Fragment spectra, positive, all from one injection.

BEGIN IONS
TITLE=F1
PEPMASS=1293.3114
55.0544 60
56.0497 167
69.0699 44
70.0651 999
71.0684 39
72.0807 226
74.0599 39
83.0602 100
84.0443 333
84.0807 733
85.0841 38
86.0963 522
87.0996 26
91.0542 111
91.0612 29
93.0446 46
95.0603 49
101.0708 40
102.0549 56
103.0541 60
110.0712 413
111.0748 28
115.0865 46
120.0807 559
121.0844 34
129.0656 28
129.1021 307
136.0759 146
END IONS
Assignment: Fragments with one fitting formula: 110.0712 C5H8N3+, 86.0963 C5H12N+, 84.0807 C5H10N+, 84.0443 C4H6NO+, 70.0651 C4H8N+. Often a marker: 110.0712 (histidine immonium), 86.0963 (leucine or isoleucine immonium), 84.0807 (lysine or pipecolate immonium); isomers are possible. tR 316 s.

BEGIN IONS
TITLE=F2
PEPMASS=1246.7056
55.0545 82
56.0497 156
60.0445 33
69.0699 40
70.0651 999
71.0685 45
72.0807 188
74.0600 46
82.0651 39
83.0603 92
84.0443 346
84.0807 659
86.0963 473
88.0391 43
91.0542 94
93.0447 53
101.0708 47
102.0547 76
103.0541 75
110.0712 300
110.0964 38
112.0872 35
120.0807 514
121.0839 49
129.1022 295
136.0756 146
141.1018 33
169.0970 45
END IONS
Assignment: Fragments with one fitting formula: 110.0712 C5H8N3+, 86.0963 C5H12N+, 84.0807 C5H10N+, 84.0443 C4H6NO+, 70.0651 C4H8N+. Often a marker: 110.0712 (histidine immonium), 86.0963 (leucine or isoleucine immonium), 84.0807 (lysine or pipecolate immonium); isomers are possible. tR 314 s.

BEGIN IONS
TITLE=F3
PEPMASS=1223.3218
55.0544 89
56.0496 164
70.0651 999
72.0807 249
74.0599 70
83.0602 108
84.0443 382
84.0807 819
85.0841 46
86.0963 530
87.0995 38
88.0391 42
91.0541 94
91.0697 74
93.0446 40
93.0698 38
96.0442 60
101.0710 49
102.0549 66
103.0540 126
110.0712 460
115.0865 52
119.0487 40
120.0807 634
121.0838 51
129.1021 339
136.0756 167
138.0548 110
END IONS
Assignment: Fragments with one fitting formula: 110.0712 C5H8N3+, 86.0963 C5H12N+, 84.0807 C5H10N+, 84.0443 C4H6NO+, 70.0651 C4H8N+. Often a marker: 110.0712 (histidine immonium), 86.0963 (leucine or isoleucine immonium), 84.0807 (lysine or pipecolate immonium); isomers are possible. tR 318 s.

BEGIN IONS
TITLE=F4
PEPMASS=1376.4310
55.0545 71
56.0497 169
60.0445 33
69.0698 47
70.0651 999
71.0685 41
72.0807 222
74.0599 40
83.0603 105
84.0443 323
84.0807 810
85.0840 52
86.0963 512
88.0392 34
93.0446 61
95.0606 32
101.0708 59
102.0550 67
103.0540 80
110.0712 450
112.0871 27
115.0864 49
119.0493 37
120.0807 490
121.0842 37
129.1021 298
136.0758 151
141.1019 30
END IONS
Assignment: Fragments with one fitting formula: 110.0712 C5H8N3+, 86.0963 C5H12N+, 84.0807 C5H10N+, 84.0443 C4H6NO+, 70.0651 C4H8N+. Often a marker: 110.0712 (histidine immonium), 86.0963 (leucine or isoleucine immonium), 84.0807 (lysine or pipecolate immonium); isomers are possible. tR 296 s.

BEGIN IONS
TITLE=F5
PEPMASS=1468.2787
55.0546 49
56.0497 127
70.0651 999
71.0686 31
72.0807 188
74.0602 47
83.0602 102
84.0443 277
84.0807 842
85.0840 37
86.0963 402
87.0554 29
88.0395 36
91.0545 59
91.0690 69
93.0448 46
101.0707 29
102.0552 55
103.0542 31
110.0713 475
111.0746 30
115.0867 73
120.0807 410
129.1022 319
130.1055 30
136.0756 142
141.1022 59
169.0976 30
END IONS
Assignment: Fragments with one fitting formula: 110.0713 C5H8N3+, 86.0963 C5H12N+, 84.0807 C5H10N+, 84.0443 C4H6NO+, 70.0651 C4H8N+. Often a marker: 110.0713 (histidine immonium), 86.0963 (leucine or isoleucine immonium), 84.0807 (lysine or pipecolate immonium); isomers are possible. tR 318 s.

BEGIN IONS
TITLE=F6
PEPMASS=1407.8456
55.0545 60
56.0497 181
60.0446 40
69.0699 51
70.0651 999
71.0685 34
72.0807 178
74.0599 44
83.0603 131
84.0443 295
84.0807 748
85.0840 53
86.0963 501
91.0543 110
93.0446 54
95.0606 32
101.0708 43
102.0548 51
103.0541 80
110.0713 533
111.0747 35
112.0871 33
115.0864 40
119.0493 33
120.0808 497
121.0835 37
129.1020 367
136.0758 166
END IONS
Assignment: Fragments with one fitting formula: 110.0713 C5H8N3+, 86.0963 C5H12N+, 84.0807 C5H10N+, 84.0443 C4H6NO+, 70.0651 C4H8N+. Often a marker: 110.0713 (histidine immonium), 86.0963 (leucine or isoleucine immonium), 84.0807 (lysine or pipecolate immonium); isomers are possible. tR 316 s.

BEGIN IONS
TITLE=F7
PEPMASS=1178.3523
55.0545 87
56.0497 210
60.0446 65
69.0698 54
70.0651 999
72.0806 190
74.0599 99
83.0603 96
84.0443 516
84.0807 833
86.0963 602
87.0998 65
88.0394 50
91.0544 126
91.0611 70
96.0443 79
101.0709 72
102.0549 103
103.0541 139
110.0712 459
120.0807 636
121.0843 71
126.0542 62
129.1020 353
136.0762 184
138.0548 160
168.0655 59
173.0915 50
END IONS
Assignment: Fragments with one fitting formula: 110.0712 C5H8N3+, 86.0963 C5H12N+, 84.0807 C5H10N+, 84.0443 C4H6NO+, 70.0651 C4H8N+. Often a marker: 110.0712 (histidine immonium), 86.0963 (leucine or isoleucine immonium), 84.0807 (lysine or pipecolate immonium); isomers are possible. tR 319 s.

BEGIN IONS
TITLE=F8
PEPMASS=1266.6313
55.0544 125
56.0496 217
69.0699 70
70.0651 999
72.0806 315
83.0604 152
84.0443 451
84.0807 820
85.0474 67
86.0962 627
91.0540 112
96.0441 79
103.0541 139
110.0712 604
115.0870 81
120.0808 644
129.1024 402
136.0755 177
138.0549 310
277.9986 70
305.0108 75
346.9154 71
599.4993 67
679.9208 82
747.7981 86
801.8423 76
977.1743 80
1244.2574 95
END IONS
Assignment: Fragments with one fitting formula: 110.0712 C5H8N3+, 86.0962 C5H12N+, 84.0807 C5H10N+, 84.0443 C4H6NO+, 70.0651 C4H8N+. Often a marker: 110.0712 (histidine immonium), 86.0962 (leucine or isoleucine immonium), 84.0807 (lysine or pipecolate immonium); isomers are possible. tR 318 s.

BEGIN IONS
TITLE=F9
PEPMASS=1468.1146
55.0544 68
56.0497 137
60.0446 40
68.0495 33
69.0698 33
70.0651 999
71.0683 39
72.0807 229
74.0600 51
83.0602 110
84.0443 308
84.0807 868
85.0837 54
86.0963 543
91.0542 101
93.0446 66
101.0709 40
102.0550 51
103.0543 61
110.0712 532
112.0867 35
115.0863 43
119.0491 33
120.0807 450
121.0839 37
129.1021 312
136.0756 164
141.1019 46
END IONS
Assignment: Fragments with one fitting formula: 110.0712 C5H8N3+, 86.0963 C5H12N+, 84.0807 C5H10N+, 84.0443 C4H6NO+, 70.0651 C4H8N+. Often a marker: 110.0712 (histidine immonium), 86.0963 (leucine or isoleucine immonium), 84.0807 (lysine or pipecolate immonium); isomers are possible. tR 303 s.

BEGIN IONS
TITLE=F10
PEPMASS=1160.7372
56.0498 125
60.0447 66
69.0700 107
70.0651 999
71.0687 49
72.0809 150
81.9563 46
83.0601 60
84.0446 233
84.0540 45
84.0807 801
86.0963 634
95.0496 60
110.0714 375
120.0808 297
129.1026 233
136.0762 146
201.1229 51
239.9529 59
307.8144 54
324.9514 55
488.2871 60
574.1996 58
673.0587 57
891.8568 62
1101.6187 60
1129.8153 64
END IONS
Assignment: Fragments with one fitting formula: 110.0714 C5H8N3+, 86.0963 C5H12N+, 84.0807 C5H10N+, 84.0446 C4H6NO+, 70.0651 C4H8N+. Often a marker: 110.0714 (histidine immonium), 86.0963 (leucine or isoleucine immonium), 84.0807 (lysine or pipecolate immonium); isomers are possible. tR 279 s.

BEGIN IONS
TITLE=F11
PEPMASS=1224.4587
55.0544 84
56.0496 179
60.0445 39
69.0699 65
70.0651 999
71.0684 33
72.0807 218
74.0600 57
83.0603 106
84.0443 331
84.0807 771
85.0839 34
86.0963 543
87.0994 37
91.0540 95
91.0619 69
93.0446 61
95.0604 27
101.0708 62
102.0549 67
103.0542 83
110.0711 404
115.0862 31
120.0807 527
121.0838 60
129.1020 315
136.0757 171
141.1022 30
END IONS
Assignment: Fragments with one fitting formula: 110.0711 C5H8N3+, 86.0963 C5H12N+, 84.0807 C5H10N+, 84.0443 C4H6NO+, 70.0651 C4H8N+. Often a marker: 110.0711 (histidine immonium), 86.0963 (leucine or isoleucine immonium), 84.0807 (lysine or pipecolate immonium); isomers are possible. tR 291 s.

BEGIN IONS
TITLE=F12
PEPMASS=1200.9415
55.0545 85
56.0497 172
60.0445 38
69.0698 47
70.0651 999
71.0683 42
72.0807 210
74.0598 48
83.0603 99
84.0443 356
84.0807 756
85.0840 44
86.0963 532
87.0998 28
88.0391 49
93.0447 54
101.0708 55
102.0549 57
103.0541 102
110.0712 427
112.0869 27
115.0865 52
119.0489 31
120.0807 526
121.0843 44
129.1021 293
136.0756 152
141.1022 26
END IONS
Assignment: Fragments with one fitting formula: 110.0712 C5H8N3+, 86.0963 C5H12N+, 84.0807 C5H10N+, 84.0443 C4H6NO+, 70.0651 C4H8N+. Often a marker: 110.0712 (histidine immonium), 86.0963 (leucine or isoleucine immonium), 84.0807 (lysine or pipecolate immonium); isomers are possible. tR 283 s.

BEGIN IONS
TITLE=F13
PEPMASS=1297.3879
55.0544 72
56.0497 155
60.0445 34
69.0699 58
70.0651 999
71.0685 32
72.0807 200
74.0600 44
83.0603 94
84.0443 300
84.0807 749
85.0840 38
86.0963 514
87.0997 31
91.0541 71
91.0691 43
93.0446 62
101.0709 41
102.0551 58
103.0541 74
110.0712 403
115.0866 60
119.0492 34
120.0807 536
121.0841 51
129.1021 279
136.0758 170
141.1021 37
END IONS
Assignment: Fragments with one fitting formula: 110.0712 C5H8N3+, 86.0963 C5H12N+, 84.0807 C5H10N+, 84.0443 C4H6NO+, 70.0651 C4H8N+. Often a marker: 110.0712 (histidine immonium), 86.0963 (leucine or isoleucine immonium), 84.0807 (lysine or pipecolate immonium); isomers are possible. tR 292 s.

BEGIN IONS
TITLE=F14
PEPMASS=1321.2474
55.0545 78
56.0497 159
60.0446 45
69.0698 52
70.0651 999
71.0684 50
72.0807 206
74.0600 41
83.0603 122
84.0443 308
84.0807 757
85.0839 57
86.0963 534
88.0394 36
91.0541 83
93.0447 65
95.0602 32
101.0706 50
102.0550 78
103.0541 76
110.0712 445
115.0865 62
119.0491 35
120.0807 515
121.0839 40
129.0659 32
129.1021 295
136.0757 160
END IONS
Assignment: Fragments with one fitting formula: 110.0712 C5H8N3+, 86.0963 C5H12N+, 84.0807 C5H10N+, 84.0443 C4H6NO+, 70.0651 C4H8N+. Often a marker: 110.0712 (histidine immonium), 86.0963 (leucine or isoleucine immonium), 84.0807 (lysine or pipecolate immonium); isomers are possible. tR 300 s.

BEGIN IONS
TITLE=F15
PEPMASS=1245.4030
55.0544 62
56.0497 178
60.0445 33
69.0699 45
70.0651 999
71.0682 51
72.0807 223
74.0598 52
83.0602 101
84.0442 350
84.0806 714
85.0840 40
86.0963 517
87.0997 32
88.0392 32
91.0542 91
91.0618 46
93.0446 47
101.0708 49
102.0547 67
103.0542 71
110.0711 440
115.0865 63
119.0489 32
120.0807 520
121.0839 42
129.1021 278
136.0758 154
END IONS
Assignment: Fragments with one fitting formula: 110.0711 C5H8N3+, 86.0963 C5H12N+, 84.0806 C5H10N+, 84.0442 C4H6NO+, 70.0651 C4H8N+. Often a marker: 110.0711 (histidine immonium), 86.0963 (leucine or isoleucine immonium), 84.0806 (lysine or pipecolate immonium); isomers are possible. tR 303 s.

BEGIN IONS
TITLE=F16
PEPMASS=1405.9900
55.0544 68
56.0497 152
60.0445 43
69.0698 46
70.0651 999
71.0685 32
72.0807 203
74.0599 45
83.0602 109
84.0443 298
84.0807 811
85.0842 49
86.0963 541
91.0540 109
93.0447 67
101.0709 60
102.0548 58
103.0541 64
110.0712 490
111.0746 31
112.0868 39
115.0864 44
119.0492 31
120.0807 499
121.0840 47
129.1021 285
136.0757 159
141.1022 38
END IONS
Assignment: Fragments with one fitting formula: 110.0712 C5H8N3+, 86.0963 C5H12N+, 84.0807 C5H10N+, 84.0443 C4H6NO+, 70.0651 C4H8N+. Often a marker: 110.0712 (histidine immonium), 86.0963 (leucine or isoleucine immonium), 84.0807 (lysine or pipecolate immonium); isomers are possible. tR 299 s.

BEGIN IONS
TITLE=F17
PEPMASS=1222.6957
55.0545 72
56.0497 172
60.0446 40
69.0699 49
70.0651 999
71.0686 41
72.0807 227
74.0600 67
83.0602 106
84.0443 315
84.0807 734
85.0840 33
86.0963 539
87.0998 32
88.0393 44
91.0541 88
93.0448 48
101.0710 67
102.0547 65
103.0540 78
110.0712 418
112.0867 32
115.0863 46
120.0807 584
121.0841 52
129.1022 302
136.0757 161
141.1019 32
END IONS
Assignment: Fragments with one fitting formula: 110.0712 C5H8N3+, 86.0963 C5H12N+, 84.0807 C5H10N+, 84.0443 C4H6NO+, 70.0651 C4H8N+. Often a marker: 110.0712 (histidine immonium), 86.0963 (leucine or isoleucine immonium), 84.0807 (lysine or pipecolate immonium); isomers are possible. tR 292 s.

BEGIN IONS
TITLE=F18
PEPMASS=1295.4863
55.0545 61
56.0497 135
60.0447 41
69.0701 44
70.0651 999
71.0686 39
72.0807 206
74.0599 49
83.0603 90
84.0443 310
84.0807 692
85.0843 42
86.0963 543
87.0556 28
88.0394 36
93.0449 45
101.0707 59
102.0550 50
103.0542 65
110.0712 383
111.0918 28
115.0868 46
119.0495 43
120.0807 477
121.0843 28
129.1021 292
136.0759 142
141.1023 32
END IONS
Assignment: Fragments with one fitting formula: 110.0712 C5H8N3+, 86.0963 C5H12N+, 84.0807 C5H10N+, 84.0443 C4H6NO+, 70.0651 C4H8N+. Often a marker: 110.0712 (histidine immonium), 86.0963 (leucine or isoleucine immonium), 84.0807 (lysine or pipecolate immonium); isomers are possible. tR 304 s.

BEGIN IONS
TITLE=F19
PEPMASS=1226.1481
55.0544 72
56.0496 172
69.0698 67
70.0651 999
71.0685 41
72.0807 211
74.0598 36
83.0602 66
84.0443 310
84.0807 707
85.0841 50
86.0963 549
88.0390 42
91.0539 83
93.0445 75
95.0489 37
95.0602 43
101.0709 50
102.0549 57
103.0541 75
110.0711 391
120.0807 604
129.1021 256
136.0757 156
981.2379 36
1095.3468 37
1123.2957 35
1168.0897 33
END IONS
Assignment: Fragments with one fitting formula: 110.0711 C5H8N3+, 86.0963 C5H12N+, 84.0807 C5H10N+, 84.0443 C4H6NO+, 70.0651 C4H8N+. Often a marker: 110.0711 (histidine immonium), 86.0963 (leucine or isoleucine immonium), 84.0807 (lysine or pipecolate immonium); isomers are possible. tR 298 s.

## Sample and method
Sample origin: Mus musculus
Mass spectrometer: Q Exactive
Preparation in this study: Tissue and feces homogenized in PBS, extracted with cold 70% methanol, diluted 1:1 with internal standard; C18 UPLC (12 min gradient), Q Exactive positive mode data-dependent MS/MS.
Run details: extract: 70% methanol; material: blood serum; genotype: wild type
Project: BAAT knockout mouse metabolome
Accession: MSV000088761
